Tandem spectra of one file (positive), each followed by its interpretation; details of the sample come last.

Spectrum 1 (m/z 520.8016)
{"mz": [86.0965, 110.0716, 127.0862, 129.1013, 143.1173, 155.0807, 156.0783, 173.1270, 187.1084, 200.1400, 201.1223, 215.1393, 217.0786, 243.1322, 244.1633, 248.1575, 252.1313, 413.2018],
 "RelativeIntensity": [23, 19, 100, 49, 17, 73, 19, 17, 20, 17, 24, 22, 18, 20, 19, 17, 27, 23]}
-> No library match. No formula scored well. Fragments with one fitting formula: 86.0965 C5H12N+. Elutes at 235 s.

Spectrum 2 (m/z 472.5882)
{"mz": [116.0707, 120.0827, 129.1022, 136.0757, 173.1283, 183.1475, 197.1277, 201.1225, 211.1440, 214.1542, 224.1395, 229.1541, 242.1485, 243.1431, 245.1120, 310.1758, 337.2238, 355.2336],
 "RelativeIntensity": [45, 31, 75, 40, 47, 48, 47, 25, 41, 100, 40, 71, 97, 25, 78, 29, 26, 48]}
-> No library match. No formula scored well. Fragments with one fitting formula: 116.0707 C5H10NO2+. Elutes at 238 s.

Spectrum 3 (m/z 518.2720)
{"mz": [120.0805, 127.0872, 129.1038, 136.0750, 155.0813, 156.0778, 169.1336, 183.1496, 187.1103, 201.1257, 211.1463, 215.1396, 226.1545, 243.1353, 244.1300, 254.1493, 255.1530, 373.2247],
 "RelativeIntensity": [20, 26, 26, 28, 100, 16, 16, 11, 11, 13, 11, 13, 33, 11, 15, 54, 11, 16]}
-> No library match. No formula scored well. Elutes at 239 s.

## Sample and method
Source: Mus musculus
MS platform: maXis
Material: duodenum
Background: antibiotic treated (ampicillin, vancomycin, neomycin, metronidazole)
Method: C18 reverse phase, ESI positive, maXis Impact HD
Health: healthy
Extract: methanol-water (7:3)
Treatment: gavage of Glycocholic acid
Title: Antibiotic Mice All Tissue
